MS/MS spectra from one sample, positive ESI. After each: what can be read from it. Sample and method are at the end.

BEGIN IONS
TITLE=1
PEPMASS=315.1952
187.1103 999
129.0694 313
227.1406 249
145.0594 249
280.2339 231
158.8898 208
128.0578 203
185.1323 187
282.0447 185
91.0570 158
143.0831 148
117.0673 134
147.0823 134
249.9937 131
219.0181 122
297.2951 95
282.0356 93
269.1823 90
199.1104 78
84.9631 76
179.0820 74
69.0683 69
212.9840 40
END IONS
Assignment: Ion formula C20H27O3+; adduct and structure open. RT 29.2 min.

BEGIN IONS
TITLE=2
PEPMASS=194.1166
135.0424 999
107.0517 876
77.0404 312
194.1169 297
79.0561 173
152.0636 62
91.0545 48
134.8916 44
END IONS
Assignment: Tentative composition C11H16NO2+. This spectrum alone may not be enough to confirm it. Much of the strong signal is not assigned to this ion. RT 29.6 min.

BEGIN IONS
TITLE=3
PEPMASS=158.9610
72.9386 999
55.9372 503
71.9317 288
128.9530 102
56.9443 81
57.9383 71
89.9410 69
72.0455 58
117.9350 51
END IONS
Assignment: Reads as inorganic or metal-containing ion. RT 29.7 min.

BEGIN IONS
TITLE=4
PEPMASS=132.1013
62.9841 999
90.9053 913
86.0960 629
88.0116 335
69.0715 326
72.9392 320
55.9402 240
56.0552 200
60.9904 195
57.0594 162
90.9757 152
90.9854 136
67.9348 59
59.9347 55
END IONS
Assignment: Ion formula C6H14NO2+; adduct and structure open. Much of the strong signal is not assigned to this ion. RT 29.7 min.

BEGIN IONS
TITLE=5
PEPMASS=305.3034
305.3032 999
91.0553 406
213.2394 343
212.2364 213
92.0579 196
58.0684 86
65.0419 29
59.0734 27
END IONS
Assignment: Ion formula C21H38N+; adduct and structure open. What was isolated is the M+1 isotope of that ion. RT 29.5 min.

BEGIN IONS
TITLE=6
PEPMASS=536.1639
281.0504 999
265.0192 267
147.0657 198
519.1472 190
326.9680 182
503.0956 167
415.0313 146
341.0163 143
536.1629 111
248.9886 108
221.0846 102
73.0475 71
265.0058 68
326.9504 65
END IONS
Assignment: Reads as siloxane background ion. A better scan would help confirm this. RT 29.7 min.

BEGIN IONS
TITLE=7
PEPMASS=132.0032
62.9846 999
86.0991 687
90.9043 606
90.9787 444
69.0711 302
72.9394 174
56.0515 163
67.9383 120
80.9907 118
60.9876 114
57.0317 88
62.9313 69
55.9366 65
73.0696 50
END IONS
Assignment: Reads as inorganic or metal-containing ion. RT 29.7 min.

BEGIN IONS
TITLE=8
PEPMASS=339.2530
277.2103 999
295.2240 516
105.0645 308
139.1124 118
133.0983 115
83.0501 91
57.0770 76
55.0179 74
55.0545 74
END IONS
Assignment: Tentative composition C20H35O4+. RT 28.9 min.

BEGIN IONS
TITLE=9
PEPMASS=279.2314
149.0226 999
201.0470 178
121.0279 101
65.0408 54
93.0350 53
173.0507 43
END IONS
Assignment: Tentative composition C18H31O2+. This spectrum alone may not be enough to confirm it. Much of the strong signal is not assigned to this ion. RT 28.9 min.

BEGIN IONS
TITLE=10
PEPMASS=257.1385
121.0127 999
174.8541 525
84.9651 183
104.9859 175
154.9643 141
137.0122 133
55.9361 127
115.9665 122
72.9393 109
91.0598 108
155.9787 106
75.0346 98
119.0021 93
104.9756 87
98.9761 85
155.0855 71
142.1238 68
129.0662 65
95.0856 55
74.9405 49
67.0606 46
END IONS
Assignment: Fragments with one fitting formula: 95.0856 C7H11+. RT 29.1 min.

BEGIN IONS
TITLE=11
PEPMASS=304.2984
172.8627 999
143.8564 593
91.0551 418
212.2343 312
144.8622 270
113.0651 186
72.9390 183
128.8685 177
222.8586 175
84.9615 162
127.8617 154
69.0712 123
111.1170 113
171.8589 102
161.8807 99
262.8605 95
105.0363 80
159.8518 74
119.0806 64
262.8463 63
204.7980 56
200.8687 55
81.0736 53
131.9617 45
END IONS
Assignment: Ion formula C21H38N+; adduct and structure open. Much of the strong signal is not assigned to this ion. RT 29.3 min.

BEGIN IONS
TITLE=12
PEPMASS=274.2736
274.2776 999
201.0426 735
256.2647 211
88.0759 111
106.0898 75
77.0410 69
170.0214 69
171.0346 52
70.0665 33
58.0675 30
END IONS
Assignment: Neutral losses: H2O to 256.2647. Fragments with one fitting formula: 88.0759 C4H10NO+. RT 29.7 min.

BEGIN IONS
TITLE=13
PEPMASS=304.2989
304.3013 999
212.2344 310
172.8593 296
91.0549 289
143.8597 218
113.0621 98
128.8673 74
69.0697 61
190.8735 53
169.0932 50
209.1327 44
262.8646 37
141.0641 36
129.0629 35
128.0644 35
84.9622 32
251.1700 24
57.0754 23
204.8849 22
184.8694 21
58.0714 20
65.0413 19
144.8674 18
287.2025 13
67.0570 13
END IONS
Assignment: Ion formula C21H38N+; adduct and structure open. RT 29.4 min.

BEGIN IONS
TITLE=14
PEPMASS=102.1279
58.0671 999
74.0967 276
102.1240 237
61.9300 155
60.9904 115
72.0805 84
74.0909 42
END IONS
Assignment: Tentative composition C6H16N+. This spectrum alone may not be enough to confirm it. Much of the strong signal is not assigned to this ion. RT 29.7 min.

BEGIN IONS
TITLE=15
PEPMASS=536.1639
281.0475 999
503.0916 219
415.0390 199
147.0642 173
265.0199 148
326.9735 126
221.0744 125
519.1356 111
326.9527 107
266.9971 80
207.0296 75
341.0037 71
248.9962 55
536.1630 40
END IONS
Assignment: Reads as siloxane background ion. RT 29.6 min.

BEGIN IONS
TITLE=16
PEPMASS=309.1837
193.1231 999 C12H17O2+ loss of C9H8
91.0497 79
END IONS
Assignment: Tentative composition C21H25O2+. RT 29.5 min.
Candidates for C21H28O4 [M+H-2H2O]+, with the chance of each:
  11-Nor-9-carboxy-.DELTA.9-THC, CCCCCc1cc(O)c2c(c1)OC(C)(C)C1CCC(C(=O)O)=CC21: 0.30
  CCCCCc1cc(O)c2c(c1)OC(C)(C)C1CC=C(C(=O)O)CC21: 0.03
  not listed: 0.67

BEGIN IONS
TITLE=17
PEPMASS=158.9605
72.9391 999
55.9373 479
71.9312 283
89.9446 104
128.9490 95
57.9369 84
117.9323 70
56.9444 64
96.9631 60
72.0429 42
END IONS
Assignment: Reads as inorganic or metal-containing ion. RT 29.7 min.

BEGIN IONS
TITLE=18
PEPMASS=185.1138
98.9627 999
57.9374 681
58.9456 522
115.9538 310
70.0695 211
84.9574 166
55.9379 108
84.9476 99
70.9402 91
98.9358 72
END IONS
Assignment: Reads as inorganic or metal-containing ion. RT 29.7 min.

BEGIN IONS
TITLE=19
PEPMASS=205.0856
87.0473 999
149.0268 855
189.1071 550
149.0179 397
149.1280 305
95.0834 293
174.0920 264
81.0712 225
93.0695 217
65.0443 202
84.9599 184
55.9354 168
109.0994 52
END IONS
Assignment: Tentative composition C12H13O3+. This spectrum alone may not be enough to confirm it. Much of the strong signal is not assigned to this ion. RT 29.7 min.

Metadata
Source given for the study: vinegar
Acquired on: Agilent 5977B,  TripleTOF5600
Material: commercial vinegar
Study: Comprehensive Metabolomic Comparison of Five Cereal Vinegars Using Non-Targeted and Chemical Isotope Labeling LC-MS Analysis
